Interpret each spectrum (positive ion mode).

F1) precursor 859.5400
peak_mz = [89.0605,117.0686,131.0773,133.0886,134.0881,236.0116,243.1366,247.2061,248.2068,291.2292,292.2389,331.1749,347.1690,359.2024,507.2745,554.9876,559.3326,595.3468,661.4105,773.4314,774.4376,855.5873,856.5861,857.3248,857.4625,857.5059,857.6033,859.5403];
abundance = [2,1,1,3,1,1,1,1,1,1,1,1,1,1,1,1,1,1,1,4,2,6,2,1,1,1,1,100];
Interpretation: Best ion formula, uncertain: C43H80NaO15+. Another ion of the same compound would help confirm this. Elutes at 6.3 min.

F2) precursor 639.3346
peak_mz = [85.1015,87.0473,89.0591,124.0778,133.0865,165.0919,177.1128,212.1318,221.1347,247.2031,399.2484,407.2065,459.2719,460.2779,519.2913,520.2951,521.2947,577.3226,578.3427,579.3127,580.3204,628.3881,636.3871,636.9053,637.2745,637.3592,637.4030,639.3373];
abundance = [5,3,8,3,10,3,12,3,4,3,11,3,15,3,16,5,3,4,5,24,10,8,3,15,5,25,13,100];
ion = ["C6H13+","","C4H9O2+","","C6H13O3+","","C8H17O4+","","","C15H28NaO+","C23H36NaO4+","C22H31O7+","C25H40NaO6+","","","","","C28H49O12+ (C3H3Na lost)","C30H51NaO9+•","C29H48NaO10+ (C2H4O2 lost)","","","","","","","","C31H52NaO12+ precursor"]
Interpretation: Best ion formula, uncertain: C31H52NaO12+. This scan alone may not settle the call. Elutes at 6.3 min.

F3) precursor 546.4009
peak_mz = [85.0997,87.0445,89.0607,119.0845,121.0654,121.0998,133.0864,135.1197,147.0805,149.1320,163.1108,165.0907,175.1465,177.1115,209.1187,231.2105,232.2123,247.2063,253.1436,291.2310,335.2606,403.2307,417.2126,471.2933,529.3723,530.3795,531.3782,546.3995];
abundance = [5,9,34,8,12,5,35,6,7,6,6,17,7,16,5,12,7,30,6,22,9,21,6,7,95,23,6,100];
ion = ["","C4H7O2+","","C9H11+","C8H9O+","","","","C10H11O+","C11H17+","C11H15O+","C10H13O2+","","","","C17H27+","","C17H27O+","C14H21O4+","C19H31O2+","","C20H35O8+","","","C29H53O8+ (NH3 lost)","","","C29H56NO8+ precursor"]
Interpretation: Tentatively CCCCCCCCCc1ccc(OCCOCCOCCOCCOCCOCCOCCO)cc1 or a related isomer (C29H52O8, [M+NH4]+). Elutes at 6.4 min.
Structure candidates for C29H52O8 [M+NH4]+, most likely first: CCCCCCC(C)(C)c1ccc(OCCOCCOCCOCCOCCOCCOCCO)cc1: 0.21; CCCCCCCCCc1ccc(OCCOCCOCCOCCOCCOCCOCCO)cc1: 0.12; other: 0.67

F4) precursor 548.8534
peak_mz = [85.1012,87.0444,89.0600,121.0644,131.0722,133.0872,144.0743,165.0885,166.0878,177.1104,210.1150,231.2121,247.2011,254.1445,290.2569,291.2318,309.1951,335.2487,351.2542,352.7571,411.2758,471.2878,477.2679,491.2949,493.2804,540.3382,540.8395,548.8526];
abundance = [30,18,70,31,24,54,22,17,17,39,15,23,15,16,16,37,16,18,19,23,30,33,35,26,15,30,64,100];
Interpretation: Small ions: 89.0600 C4H9O2+, 87.0444 C4H7O2+, 85.1012 C6H13+. No formula scored well. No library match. Elutes at 6.3 min.

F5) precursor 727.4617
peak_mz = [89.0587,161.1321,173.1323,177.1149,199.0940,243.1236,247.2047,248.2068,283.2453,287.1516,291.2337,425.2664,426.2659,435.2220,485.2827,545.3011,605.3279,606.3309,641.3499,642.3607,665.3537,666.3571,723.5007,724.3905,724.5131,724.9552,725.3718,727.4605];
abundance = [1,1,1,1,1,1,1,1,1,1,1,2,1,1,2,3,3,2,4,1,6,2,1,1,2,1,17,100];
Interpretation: The ion is C37H68NaO12+. Another ion of the same compound would help confirm this. Elutes at 6.4 min.

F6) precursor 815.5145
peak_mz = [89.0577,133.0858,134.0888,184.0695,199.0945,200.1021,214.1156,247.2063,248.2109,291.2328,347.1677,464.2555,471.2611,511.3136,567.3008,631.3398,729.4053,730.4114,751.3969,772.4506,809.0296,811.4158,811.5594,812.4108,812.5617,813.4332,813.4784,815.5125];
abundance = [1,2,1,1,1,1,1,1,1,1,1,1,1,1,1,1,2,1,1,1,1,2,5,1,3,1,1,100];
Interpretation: Best ion formula, uncertain: C41H76NaO14+. Another ion of the same compound would help confirm this. Elutes at 6.3 min.

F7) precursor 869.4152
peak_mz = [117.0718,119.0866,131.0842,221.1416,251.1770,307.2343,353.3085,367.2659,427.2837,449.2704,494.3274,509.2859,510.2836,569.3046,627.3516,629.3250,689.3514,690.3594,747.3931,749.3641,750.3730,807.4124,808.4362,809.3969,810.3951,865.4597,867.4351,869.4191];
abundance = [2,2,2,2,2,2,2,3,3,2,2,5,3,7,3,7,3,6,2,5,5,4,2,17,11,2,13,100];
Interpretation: Neutral losses: C6H12O6 to 689.3514. No formula scored well. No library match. Elutes at 6.3 min.

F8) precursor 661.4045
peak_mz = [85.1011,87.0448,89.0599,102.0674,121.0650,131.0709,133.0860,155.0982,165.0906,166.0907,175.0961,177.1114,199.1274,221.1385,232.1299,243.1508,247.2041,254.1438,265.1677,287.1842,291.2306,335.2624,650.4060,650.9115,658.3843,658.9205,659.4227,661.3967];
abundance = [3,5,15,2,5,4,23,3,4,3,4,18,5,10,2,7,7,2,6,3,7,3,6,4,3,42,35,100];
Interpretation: Small ions: 133.0860 C6H13O3+, 131.0709 C6H11O3+, 121.0650 C8H9O+, 89.0599 C4H9O2+, 87.0448 C4H7O2+, 85.1011 C6H13+. No formula scored well. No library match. Elutes at 6.2 min.

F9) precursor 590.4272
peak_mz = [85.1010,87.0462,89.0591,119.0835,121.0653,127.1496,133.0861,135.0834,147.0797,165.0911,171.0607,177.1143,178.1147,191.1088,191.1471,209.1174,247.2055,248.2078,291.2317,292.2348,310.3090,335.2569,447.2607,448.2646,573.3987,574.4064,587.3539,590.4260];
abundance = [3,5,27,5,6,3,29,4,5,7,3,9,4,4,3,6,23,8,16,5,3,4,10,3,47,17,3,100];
ion = ["C6H13+","","","","C8H9O+","","","","C10H11O+","C10H13O2+","","","","","","C12H17O3+","C17H27O+","","C19H31O2+","","C20H40NO+","","C22H39O9+","","C31H57O9+ (NH3 lost)","","","C31H60NO9+ precursor"]
Interpretation: Tentatively CCCCCCCCCc1ccc(OCCOCCOCCOCCOCCOCCOCCOCCO)cc1 or a related isomer (C31H56O9, [M+NH4]+). Elutes at 6.4 min.
Structure candidates for C31H56O9 [M+NH4]+, most likely first: CCCCCCC(C)(C)c1ccc(OCCOCCOCCOCCOCCOCCOCCOCCO)cc1: 0.19; CCCCCCCCCc1ccc(OCCOCCOCCOCCOCCOCCOCCOCCO)cc1: 0.18; other: 0.63

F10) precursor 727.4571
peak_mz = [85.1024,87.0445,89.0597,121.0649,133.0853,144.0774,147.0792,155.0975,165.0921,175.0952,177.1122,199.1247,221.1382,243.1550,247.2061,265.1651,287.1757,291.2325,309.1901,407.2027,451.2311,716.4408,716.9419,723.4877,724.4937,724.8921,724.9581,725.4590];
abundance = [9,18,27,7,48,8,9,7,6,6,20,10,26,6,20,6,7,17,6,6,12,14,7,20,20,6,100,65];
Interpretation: Small ions: 121.0649 C8H9O+, 89.0597 C4H9O2+, 87.0445 C4H7O2+. No formula scored well. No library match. Elutes at 6.2 min.

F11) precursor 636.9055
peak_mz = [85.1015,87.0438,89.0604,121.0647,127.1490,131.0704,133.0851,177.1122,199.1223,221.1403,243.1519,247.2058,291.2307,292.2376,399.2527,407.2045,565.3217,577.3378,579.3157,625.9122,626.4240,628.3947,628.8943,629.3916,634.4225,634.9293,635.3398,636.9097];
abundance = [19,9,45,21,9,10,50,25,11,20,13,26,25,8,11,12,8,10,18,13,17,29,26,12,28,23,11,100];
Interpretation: Small ions: 131.0704 C6H11O3+, 89.0604 C4H9O2+, 87.0438 C4H7O2+, 85.1015 C6H13+. No formula scored well. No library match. Elutes at 6.3 min.

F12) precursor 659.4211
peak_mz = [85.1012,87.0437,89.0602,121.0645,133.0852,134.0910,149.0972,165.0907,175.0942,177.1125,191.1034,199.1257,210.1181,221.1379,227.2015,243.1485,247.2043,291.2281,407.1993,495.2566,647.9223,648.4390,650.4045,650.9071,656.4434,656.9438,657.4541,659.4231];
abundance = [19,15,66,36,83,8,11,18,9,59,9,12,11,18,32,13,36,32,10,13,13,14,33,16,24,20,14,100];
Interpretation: Small ions: 89.0602 C4H9O2+, 87.0437 C4H7O2+, 85.1012 C6H13+. No formula scored well. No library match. Elutes at 6.2 min.

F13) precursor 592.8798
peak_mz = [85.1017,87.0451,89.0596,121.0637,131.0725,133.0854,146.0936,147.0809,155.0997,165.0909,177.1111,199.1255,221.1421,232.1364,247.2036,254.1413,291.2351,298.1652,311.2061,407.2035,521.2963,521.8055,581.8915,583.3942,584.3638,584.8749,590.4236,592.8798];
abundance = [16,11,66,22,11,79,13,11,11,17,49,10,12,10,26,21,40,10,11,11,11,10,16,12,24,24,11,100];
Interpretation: Small ions: 89.0596 C4H9O2+, 85.1017 C6H13+. No formula scored well. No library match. Elutes at 6.3 min.

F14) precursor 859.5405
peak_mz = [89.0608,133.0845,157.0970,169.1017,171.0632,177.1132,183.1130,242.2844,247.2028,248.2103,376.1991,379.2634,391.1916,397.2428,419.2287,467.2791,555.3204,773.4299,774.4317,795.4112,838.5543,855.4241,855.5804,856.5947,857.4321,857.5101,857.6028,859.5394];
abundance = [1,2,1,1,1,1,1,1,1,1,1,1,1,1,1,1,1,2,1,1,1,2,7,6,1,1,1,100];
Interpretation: Best ion formula, uncertain: C43H80NaO15+. This scan alone may not settle the call. Elutes at 6.3 min.

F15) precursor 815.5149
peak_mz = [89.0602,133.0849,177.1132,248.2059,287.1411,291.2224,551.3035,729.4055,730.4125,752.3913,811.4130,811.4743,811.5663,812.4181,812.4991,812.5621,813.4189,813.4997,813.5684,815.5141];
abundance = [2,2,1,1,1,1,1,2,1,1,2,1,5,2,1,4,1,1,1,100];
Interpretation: Best ion formula, uncertain: C41H76NaO14+. Another ion of the same compound would help confirm this. Elutes at 6.3 min.

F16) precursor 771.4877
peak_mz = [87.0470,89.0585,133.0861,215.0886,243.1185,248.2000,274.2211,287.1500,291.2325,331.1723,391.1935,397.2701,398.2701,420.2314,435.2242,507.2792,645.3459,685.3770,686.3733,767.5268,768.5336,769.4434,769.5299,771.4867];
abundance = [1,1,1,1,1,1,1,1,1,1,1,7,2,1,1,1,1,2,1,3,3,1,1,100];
ion = ["","C4H9O2+","C6H13O3+","C8H16NaO5+","C10H20NaO5+","","","C14H23O6+","C19H31O2+","","","","","","C20H35O10+","","C30H54NaO13+","C33H58NaO13+ (C6H14 lost)","","","","","","C39H72NaO13+ precursor"]
Interpretation: Tentatively CCCCCCCCCc1ccc(OCCOCCOCCOCCOCCOCCOCCOCCOCCOCCOCCOCCO)cc1 (C39H72O13, [M+Na]+). Another ion of the same compound would help confirm this. Elutes at 6.3 min.

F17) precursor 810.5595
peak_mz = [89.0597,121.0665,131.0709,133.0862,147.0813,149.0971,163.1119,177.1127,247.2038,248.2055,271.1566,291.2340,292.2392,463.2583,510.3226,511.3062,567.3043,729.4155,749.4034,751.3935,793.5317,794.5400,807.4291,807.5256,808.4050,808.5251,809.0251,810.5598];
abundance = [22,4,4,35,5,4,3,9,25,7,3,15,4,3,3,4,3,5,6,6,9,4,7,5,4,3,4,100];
ion = ["C4H9O2+","","C6H11O3+","C6H13O3+","","","C11H15O+","C8H17O4+","C17H27O+","","","","","","","","","","","","C41H77O14+ (NH3 lost)","","","","","","","C41H80NO14+ precursor"]
Interpretation: Tentatively CCCCCCCCCc1ccc(OCCOCCOCCOCCOCCOCCOCCOCCOCCOCCOCCOCCOCCO)cc1 (C41H76O14, [M+NH4]+). This scan alone may not settle the call. Elutes at 6.3 min.
Structure candidates for C41H76O14 [M+NH4]+, most likely first: CCCCCCCCCc1ccc(OCCOCCOCCOCCOCCOCCOCCOCCOCCOCCOCCOCCOCCO)cc1: 0.62; other: 0.38

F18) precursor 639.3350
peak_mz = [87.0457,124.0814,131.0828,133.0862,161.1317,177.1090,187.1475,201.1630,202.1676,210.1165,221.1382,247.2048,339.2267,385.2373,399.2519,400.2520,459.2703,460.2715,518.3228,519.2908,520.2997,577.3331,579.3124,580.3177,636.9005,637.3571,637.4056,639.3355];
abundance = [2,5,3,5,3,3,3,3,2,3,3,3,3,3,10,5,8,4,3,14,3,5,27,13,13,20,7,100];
ion = ["","","","C6H13O3+","C12H17+","","C14H19+","C15H21+","","","C10H21O5+","C17H27O+","C21H32NaO2+","","C23H36NaO4+","","C25H40NaO6+","","","","","C30H50NaO9+ (CH2O3 lost)","C29H48NaO10+ (C2H4O2 lost)","","","","","C31H52NaO12+ precursor"]
Interpretation: Best ion formula, uncertain: C31H52NaO12+. This scan alone may not settle the call. Elutes at 6.3 min.

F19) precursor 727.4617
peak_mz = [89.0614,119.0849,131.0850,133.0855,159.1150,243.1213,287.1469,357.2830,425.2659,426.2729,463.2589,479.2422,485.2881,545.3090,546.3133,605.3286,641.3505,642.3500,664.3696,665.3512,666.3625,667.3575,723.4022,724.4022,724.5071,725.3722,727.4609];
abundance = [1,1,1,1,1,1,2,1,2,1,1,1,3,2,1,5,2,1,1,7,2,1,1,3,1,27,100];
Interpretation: The ion is C37H68NaO12+. Another ion of the same compound would help confirm this. Elutes at 6.4 min.

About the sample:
Organism: Homo sapiens
Instrument: maXis
Study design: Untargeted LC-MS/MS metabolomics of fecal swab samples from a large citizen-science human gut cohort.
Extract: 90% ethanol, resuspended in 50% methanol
Material: feces
Clinical group: unhealthy (not otherwise specified)
Data set: AmericanGut3K dataset
Keywords: Fecal
